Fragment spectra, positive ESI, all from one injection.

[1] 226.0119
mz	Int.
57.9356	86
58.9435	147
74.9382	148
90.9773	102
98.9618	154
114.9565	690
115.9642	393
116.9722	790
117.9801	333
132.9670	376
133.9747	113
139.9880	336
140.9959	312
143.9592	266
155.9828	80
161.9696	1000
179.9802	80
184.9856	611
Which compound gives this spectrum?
Reads as inorganic or metal-containing ion. tR 14.5 min.

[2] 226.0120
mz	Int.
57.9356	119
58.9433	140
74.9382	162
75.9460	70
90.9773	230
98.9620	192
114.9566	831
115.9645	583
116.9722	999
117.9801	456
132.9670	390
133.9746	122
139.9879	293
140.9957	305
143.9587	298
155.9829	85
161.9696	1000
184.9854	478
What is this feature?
Reads as inorganic or metal-containing ion. tR 15.0 min.

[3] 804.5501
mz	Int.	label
55.0551	142	C4H7+
57.0341	63	C3H5O+
57.0708	305	C4H9+
67.0549	200	C5H7+
71.0736	191
71.0863	112	C5H11+
81.0706	200	C6H9+
85.1017	103	C6H13+
86.0970	1000	C5H12N+
91.0547	183	C7H7+
93.0705	76	C7H9+
95.0862	212	C7H11+
105.0702	122	C8H9+
146.9817	805	C2H5NaO4P+
184.0732	70
525.8792	66
621.4780	62
804.5491	313	C44H80NNaO8P+ (precursor)
Which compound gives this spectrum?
Ion C44H80NNaO8P+, likely [M+Na]+ of C44H80NO8P; structure open. Class: Glycerophospholipids. tR 14.9 min.

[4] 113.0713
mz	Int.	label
58.0660	1000	C3H8N+
68.9840	343
83.0611	970	C4H7N2+
Annotation?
Ion C5H9N2O+, likely [M+H]+ of C5H8N2O; structure open. This scan alone may not settle the call. tR 15.1 min.

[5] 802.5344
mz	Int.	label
55.0550	182	C4H7+
57.0707	190	C4H9+
67.0549	276	C5H7+
69.0706	132	C5H9+
71.0736	303
71.0862	59	C5H11+
79.0549	186	C6H7+
81.0705	143	C6H9+
83.0861	80	C6H11+
86.0971	1000	C5H12N+
91.0548	139	C7H7+
93.0703	133	C7H9+
95.0860	153	C7H11+
125.0001	86
146.9818	651	C2H5NaO4P+
184.0731	188
583.3970	64
802.5275	321
What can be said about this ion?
Composition C44H78NNaO8P+; not identified further. Class: Glycerophospholipids. tR 14.6 min.

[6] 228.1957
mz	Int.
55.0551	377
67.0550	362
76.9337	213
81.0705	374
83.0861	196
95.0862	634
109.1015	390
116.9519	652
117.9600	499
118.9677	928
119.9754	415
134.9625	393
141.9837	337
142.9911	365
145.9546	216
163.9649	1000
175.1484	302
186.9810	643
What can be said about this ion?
Composition C13H26NO2+; not identified further. Much of the strong signal is not assigned to this ion. tR 14.6 min.

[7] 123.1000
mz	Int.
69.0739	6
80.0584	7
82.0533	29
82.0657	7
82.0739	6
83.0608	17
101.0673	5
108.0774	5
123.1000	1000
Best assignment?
Unassigned. tR 15.4 min.

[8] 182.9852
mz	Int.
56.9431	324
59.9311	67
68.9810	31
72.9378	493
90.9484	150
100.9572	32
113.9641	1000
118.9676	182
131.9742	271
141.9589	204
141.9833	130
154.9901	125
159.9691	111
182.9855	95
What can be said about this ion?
Reads as inorganic or metal-containing ion. tR 14.6 min.

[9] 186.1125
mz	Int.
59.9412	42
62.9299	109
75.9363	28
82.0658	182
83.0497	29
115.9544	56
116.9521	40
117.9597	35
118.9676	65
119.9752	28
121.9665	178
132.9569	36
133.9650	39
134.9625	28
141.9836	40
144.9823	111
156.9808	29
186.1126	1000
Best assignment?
Reads as inorganic or metal-containing ion. tR 14.8 min.

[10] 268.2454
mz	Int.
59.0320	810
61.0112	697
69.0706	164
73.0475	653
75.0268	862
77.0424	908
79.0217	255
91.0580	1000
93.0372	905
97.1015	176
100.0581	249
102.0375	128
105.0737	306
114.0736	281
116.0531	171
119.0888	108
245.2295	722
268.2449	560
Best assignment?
No confident match or formula. tR 14.6 min.

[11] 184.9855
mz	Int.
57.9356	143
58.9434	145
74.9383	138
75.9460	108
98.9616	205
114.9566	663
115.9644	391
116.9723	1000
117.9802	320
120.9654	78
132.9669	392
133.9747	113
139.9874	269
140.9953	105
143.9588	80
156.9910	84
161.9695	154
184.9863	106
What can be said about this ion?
Reads as inorganic or metal-containing ion. tR 14.9 min.

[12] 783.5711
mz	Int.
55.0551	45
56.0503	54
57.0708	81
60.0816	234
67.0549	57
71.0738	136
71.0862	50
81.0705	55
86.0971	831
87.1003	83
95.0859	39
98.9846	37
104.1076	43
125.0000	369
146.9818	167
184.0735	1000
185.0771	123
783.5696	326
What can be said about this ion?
Ion formula probably C42H82NNaO8P+. What was isolated is the M+1 isotope of that ion. tR 14.7 min.

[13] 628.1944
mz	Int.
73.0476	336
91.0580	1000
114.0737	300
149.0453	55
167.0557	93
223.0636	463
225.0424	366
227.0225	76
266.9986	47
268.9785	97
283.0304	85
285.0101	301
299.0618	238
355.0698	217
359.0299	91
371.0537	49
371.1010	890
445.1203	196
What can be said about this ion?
Reads as siloxane background ion. tR 15.0 min.

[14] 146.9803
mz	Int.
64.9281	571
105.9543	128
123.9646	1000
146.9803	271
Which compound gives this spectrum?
Reads as inorganic or metal-containing ion. tR 14.7 min.

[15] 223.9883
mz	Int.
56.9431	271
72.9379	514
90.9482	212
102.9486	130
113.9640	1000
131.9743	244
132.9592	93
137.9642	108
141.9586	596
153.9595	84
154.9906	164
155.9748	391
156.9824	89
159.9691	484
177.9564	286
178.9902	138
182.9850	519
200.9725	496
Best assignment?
Reads as inorganic or metal-containing ion. tR 14.7 min.

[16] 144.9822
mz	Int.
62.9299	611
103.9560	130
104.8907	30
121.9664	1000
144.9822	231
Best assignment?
Reads as inorganic or metal-containing ion. This scan alone may not settle the call. tR 15.0 min.

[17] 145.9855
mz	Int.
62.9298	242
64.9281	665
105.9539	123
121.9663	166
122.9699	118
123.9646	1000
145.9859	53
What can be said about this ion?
Reads as inorganic or metal-containing ion. tR 14.7 min.

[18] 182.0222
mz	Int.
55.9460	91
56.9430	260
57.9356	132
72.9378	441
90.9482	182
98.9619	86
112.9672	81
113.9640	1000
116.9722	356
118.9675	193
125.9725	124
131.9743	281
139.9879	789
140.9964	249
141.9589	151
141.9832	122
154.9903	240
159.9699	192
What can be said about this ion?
Reads as inorganic or metal-containing ion. tR 14.7 min.

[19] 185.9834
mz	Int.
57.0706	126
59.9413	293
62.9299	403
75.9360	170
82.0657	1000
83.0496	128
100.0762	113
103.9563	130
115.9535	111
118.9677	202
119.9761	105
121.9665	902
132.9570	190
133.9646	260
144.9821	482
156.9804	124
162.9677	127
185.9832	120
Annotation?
Reads as inorganic or metal-containing ion. tR 14.7 min.

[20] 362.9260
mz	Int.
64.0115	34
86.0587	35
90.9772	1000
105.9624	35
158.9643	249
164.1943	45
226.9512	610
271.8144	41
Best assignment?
Reads as inorganic or metal-containing ion. tR 15.4 min.

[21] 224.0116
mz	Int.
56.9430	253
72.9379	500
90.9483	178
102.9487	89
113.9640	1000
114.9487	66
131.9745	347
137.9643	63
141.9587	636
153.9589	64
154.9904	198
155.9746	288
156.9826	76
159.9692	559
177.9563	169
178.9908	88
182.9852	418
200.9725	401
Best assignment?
Reads as inorganic or metal-containing ion. tR 14.5 min.

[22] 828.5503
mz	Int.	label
55.0552	124	C4H7+
56.0503	117	C3H6N+
57.0707	303	C4H9+
67.0550	266	C5H7+
69.0706	85	C5H9+
71.0737	234
71.0863	172	C5H11+
79.0549	166	C6H7+
81.0706	164	C6H9+
85.1018	86	C6H13+
86.0971	1000	C5H12N+
91.0548	251	C7H7+
93.0704	98	C7H9+
95.0861	142	C7H11+
105.0703	85	C8H9+
146.9818	853	C2H5NaO4P+
645.4821	71
828.5502	349	C46H80NNaO8P+ (precursor)
Identity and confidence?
Probably PC 38:6, C46H80NO8P, as [M+Na]+. tR 14.5 min.

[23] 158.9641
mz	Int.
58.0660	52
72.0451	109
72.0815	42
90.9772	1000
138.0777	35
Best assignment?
No confident match or formula. tR 15.3 min.

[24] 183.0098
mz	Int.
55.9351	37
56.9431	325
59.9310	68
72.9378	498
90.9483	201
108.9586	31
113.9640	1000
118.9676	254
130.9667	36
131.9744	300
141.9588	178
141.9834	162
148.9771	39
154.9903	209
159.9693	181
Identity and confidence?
Reads as inorganic or metal-containing ion. tR 14.7 min.

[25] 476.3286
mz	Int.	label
57.0707	791	C4H9+
95.0497	168
141.0094	58
147.1161	66
235.0519	798	C12H12O3P+
291.1141	656	C16H20O3P+
347.1767	866	C20H28O3P+
403.2395	120	C24H36O3P+
459.3021	1000	C28H44O3P+
476.3262	111	C28H47NO3P+ (precursor)
Which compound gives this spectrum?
[M+NH4]+ of C28H43O3P; best candidate, uncertain: bis(2,4-ditert-butylphenyl) hydrogen phosphite, CC(C)(C)c1ccc(OP(O)Oc2ccc(C(C)(C)C)cc2C(C)(C)C)c(C(C)(C)C)c1. Class: Benzene and substituted derivatives. tR 15.4 min.
Structure candidates for C28H43O3P [M+NH4]+, most likely first: bis(2,4-ditert-butylphenyl) hydrogen phosphite, CC(C)(C)c1ccc(OP(O)Oc2ccc(C(C)(C)C)cc2C(C)(C)C)c(C(C)(C)C)c1 55% | not listed 45%

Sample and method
Organism: Mus musculus
Acquired on: Q Exactive
Preparation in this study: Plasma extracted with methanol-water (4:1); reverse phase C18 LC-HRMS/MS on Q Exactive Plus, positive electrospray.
Treatment: antibiotics
Health: healthy
Material: blood plasma
Method: C18 positive, Q Exactive Plus
Extract: methanol-water (4:1)
Strain: C57Bl/6j
Data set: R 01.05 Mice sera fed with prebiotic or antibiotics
